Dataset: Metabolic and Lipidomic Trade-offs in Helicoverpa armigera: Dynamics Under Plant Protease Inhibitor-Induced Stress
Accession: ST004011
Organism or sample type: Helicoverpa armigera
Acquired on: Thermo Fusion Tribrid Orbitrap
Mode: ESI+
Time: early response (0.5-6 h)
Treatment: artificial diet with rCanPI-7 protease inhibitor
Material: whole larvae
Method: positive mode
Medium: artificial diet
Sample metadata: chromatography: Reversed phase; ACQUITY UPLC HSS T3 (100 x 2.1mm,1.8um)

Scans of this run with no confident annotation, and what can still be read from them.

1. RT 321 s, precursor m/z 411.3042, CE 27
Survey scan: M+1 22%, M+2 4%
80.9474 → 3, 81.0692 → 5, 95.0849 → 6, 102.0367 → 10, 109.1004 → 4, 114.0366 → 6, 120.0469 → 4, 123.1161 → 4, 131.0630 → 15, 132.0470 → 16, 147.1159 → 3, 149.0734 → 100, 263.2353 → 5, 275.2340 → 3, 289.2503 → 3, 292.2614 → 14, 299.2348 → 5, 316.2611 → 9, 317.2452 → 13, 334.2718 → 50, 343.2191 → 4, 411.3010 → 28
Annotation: Ion C23H43N2O2S+, likely [M+H]+ of C23H42N2O2S; structure open. Class: Carboxylic acids and derivatives.
Candidates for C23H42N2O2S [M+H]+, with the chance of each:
  22% CCCCCC=CCC=CCCCCCCCC(=O)NCCC(=O)NCCS (in silico)
  78% not listed
Peaks:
  81.0692 = C6H9+
  95.0849 = C7H11+
  102.0367 = C4H8NS+
  109.1004 = C8H13+
  114.0366 = C5H8NS+
  120.0469 = C4H10NOS+
  131.0630 = C5H11N2S+
  132.0470 = C5H10NOS+
  149.0734 = C5H13N2OS+
  263.2353 = C18H31O+
  292.2614 = C19H34NO+
  299.2348 = C21H31O+
  316.2611 = C21H34NO+ (C2H9NOS lost)
  317.2452 = C21H33O2+ (C2H10N2S lost)
  334.2718 = C21H36NO2+ (C2H7NS lost)
  411.3010 = precursor

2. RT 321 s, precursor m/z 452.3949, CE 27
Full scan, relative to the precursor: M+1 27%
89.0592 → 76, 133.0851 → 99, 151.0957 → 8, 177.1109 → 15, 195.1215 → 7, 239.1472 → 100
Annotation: [M+NH4]+ of C24H50O6; probably CCCCCCCCCCCCCCOCCOCCOCCOCCOCCO or a near isomer. Class: Organooxygen compounds.
Candidates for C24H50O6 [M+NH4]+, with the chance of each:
  74% CCCCCCCCCCCCCCOCCOCCOCCOCCOCCO
  26% not listed
Peaks:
  151.0957 = C6H15O4+
  195.1215 = C8H19O5+
  239.1472 = C10H23O6+

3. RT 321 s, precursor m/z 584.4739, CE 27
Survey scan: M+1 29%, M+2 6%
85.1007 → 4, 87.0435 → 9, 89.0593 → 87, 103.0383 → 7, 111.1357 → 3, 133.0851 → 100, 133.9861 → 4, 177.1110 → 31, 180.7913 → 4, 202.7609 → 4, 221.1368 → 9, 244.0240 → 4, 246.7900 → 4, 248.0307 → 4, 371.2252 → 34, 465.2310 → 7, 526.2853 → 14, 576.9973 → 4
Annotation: [M+NH4]+ of C30H62O9; a weak lead is CCCCCCCCCCCCCCOCCOCCOCCOCCOCCOCCOCCOCCO or something close to it. Class: Organooxygen compounds.
Candidates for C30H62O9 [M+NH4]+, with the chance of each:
  58% CCCCCCCCCCCCCCOCCOCCOCCOCCOCCOCCOCCOCCO
  42% not listed
Peaks:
  85.1007 = C6H13+
  87.0435 = C4H7O2+
  89.0593 = C4H9O2+
  103.0383 = C4H7O3+
  133.0851 = C6H13O3+
  177.1110 = C8H17O4+
  221.1368 = C10H21O5+
  371.2252 = C16H35O9+

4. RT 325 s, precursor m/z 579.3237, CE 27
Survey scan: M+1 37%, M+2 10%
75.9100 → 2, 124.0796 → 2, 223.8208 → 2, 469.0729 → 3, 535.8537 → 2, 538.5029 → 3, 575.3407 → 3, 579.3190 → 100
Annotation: Ion formula probably C29H52KN2O5S+. Another ion of the same compound would help confirm this.

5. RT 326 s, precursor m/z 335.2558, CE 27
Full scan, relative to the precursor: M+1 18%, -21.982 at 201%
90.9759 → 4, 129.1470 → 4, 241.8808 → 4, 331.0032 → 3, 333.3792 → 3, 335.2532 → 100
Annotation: Ion formula C19H36NaO3+; adduct and structure open. Another ion of the same compound would help confirm this.

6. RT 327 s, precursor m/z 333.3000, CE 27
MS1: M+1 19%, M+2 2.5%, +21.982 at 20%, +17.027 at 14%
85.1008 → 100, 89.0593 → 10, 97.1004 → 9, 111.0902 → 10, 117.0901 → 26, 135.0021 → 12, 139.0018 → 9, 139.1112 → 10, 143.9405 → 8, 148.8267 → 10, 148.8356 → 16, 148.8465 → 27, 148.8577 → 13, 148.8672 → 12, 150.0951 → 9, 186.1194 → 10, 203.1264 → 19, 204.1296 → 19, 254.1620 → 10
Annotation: Ion formula probably C19H41O4+.
Candidates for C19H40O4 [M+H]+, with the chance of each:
  7% 2-[2-[2-(2-propylheptoxy)propoxy]propoxy]propan-1-ol, CCCCCC(CCC)COC(C)COC(C)COC(C)CO
  6% 2-[2-(2-tridecoxyethoxy)ethoxy]ethanol, CCCCCCCCCCCCCOCCOCCOCCO
  4% 2-[2-(2-decoxypropoxy)propoxy]propan-1-ol, CCCCCCCCCCOC(C)COC(C)COC(C)CO
  83% not listed
Peaks:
  85.1008 = C6H13+
  97.1004 = C7H13+
  117.0901 = C6H13O2+
  139.1112 = C9H15O+

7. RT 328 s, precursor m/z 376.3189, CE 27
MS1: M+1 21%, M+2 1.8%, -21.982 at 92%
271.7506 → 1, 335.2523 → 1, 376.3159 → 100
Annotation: Ion formula C22H43NNaO2+; adduct and structure open. Another ion of the same compound would help confirm this.

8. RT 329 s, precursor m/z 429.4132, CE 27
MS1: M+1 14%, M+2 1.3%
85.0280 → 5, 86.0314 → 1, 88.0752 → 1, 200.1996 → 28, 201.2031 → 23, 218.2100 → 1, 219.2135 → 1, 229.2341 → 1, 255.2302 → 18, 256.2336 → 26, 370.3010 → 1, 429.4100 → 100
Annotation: Ion formula probably C26H54NO3+. The selected precursor is its M+1 isotope peak.

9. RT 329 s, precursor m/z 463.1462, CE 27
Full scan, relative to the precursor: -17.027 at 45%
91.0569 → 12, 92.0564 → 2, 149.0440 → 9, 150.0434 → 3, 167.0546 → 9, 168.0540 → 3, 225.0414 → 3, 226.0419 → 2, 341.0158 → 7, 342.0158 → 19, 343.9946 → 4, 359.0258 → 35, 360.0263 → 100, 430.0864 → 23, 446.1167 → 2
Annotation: Likely siloxane background ion.

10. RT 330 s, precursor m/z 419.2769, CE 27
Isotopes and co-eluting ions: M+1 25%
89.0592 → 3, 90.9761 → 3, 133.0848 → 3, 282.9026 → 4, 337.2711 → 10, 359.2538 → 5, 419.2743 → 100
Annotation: Ion formula probably C23H40NaO5+.
Peaks:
  337.2711 = C21H37O3+ (C2H3NaO2 lost)
  359.2538 = C21H36NaO3+ (C2H4O2 lost)
  419.2743 = precursor

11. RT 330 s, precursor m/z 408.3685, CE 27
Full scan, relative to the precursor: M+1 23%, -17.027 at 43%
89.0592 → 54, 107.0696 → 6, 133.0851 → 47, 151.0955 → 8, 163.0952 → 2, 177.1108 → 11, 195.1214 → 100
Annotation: [M+NH4]+ of C22H46O5; a weak lead is 2-[2-[2-(2-tetradecoxyethoxy)ethoxy]ethoxy]ethanol, CCCCCCCCCCCCCCOCCOCCOCCOCCO or something close to it. Class: Organooxygen compounds.
Candidates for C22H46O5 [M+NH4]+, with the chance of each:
  63% 2-[2-[2-(2-tetradecoxyethoxy)ethoxy]ethoxy]ethanol, CCCCCCCCCCCCCCOCCOCCOCCOCCO
  37% not listed
Peaks:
  107.0696 = C4H11O3+
  151.0955 = C6H15O4+
  195.1214 = C8H19O5+

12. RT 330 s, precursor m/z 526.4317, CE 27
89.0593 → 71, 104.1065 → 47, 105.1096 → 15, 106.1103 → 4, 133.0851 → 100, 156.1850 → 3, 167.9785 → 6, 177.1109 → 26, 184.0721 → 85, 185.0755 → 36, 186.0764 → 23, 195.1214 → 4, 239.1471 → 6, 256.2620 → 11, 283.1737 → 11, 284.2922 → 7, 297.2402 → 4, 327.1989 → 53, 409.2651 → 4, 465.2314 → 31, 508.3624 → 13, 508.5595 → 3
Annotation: Low-mass fragments fit 133.0851 C6H13O3+, 104.1065 C5H14NO+, 89.0593 C4H9O2+. Often a marker: 133.0851 (polyethylene glycol unit), 104.1065 (choline), 89.0593 (polyethylene glycol unit); isomers are possible. The spectrum may be mixed.

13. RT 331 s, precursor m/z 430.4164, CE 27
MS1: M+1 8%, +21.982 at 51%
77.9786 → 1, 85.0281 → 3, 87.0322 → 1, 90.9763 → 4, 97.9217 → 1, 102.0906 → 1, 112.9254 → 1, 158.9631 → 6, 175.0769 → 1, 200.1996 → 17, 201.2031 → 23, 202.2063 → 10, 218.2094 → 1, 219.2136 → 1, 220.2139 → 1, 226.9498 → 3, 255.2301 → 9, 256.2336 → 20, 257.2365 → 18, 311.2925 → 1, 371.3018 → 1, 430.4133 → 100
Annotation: Low-mass fragments fit 102.0906 C5H12NO+, 85.0281 C4H5O2+.

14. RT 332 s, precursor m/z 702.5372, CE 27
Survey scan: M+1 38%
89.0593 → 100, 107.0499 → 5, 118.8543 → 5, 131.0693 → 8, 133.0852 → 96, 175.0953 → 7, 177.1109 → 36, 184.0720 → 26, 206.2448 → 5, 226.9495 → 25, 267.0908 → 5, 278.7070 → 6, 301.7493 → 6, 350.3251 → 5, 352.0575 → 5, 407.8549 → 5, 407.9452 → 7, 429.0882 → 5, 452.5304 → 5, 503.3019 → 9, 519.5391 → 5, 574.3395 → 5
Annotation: Ion formula probably C35H76NO12+.
Candidates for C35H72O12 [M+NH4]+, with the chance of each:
  49% CCCCCCCCCCCCCOCCOCCOCCOCCOCCOCCOCCOCCOCCOCCOCCO
  51% not listed
Peaks:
  89.0593 = C4H9O2+
  131.0693 = C6H11O3+
  133.0852 = C6H13O3+
  175.0953 = C8H15O4+
  177.1109 = C8H17O4+
  184.0720 = C9H12O4+•
  503.3019 = C22H47O12+

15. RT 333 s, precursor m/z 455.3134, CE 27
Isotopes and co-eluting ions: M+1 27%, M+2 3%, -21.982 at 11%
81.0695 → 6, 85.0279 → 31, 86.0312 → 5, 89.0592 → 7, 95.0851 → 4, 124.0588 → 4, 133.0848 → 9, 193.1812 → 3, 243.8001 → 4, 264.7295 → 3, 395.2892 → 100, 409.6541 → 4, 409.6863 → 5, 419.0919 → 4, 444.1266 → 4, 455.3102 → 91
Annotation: Ion C27H44NaO4+, likely [M+Na]+ of C27H44O4; structure open.
Candidates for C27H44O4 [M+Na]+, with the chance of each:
  21% Isolithocholic acid, acetate-methyl ester, COC(=O)CCC(C)C1CCC2C3CCC4CC(OC(C)=O)CCC4(C)C3CCC12C
  6% CCC1CC2C3CCC(C(C)CC(=O)O)C3(C)CCC2C2(C)CCC(OC(C)=O)CC12
  3% CCCC1(OC(C)=O)CCC2C3CCC4CC(OC(C)=O)CC(C)C4(C)C3CCC21C
  70% not listed
Peaks:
  81.0695 = C6H9+
  85.0279 = C4H5O2+
  95.0851 = C7H11+
  395.2892 = C25H40NaO2+ (C2H4O2 lost)
  455.3102 = precursor

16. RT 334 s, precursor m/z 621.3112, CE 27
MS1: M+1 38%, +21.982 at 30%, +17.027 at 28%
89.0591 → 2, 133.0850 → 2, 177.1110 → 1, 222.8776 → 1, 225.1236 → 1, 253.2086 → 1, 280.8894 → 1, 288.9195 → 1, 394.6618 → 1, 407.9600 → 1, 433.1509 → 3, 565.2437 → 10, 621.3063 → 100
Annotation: Low-mass fragments fit 133.0850 C6H13O3+, 89.0591 C4H9O2+. Often a marker: 133.0850 (polyethylene glycol unit), 89.0591 (polyethylene glycol unit); isomers are possible.

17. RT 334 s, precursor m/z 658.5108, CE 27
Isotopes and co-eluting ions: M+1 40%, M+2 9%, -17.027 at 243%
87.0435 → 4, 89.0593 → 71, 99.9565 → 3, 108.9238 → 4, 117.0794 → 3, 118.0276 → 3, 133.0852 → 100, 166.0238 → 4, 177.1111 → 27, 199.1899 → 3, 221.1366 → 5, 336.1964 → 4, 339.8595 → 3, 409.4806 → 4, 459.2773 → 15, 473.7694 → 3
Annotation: Ion C33H72NO11+, likely [M+NH4]+ of C33H68O11; structure open. Class: Organooxygen compounds.
Candidates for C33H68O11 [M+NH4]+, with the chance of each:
  23% C13-Alcohol-10-ethoxylate, CCCCCCCCCCCCCOCCOCCOCCOCCOCCOCCOCCOCCOCCOCCO
  20% CCCCCCCCCCCC(C)OCCOCCOCCOCCOCCOCCOCCOCCOCCOCCO
  5% CC(C)CCCCCCCCCCOCCOCCOCCOCCOCCOCCOCCOCCOCCOCCO
  52% not listed
Peaks:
  87.0435 = C4H7O2+
  89.0593 = C4H9O2+
  133.0852 = C6H13O3+
  177.1111 = C8H17O4+
  221.1366 = C10H21O5+
  459.2773 = C20H43O11+

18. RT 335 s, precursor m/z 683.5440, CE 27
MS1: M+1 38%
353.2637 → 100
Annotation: Ion formula C38H76NaO8+; adduct and structure open. This scan alone may not settle the call.
Peaks:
  353.2637 = C19H38NaO4+

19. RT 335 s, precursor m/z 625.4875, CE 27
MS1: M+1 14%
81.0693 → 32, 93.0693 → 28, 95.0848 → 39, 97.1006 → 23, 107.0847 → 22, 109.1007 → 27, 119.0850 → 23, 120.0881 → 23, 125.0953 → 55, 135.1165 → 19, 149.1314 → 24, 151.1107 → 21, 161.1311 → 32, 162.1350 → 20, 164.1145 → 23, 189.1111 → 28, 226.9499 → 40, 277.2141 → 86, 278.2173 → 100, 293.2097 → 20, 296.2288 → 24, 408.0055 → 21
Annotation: Ion C36H66NO7+, likely [M+NH4]+ of C36H62O7; structure open. The selected precursor is its M+1 isotope peak.

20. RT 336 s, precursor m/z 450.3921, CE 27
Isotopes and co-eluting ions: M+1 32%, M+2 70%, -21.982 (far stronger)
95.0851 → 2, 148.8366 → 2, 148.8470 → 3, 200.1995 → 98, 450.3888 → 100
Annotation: Ranked ion formulas (unconfirmed): C26H53NNaO3+ (score 0.14, explains 60%).

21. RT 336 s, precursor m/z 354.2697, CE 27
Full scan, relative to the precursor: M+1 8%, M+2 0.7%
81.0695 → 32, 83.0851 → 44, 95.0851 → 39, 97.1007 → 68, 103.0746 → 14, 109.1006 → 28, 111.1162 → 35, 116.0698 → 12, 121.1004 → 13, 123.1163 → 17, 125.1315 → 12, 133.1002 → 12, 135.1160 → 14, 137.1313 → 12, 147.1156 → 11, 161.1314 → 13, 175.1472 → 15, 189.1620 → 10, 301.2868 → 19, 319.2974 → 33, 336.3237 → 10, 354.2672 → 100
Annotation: Ion formula probably C19H38NaO4+. The selected precursor is its M+1 isotope peak.

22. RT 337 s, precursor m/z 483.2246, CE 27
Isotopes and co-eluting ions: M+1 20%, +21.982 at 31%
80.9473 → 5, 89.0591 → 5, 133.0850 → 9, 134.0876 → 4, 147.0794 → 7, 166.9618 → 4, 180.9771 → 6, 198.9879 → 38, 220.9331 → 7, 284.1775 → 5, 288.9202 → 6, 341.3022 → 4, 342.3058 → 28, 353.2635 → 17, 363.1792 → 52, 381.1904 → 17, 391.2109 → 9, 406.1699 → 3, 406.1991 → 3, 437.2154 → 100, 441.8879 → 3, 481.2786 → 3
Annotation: Low-mass fragments fit 133.0850 C6H13O3+, 89.0591 C4H9O2+.
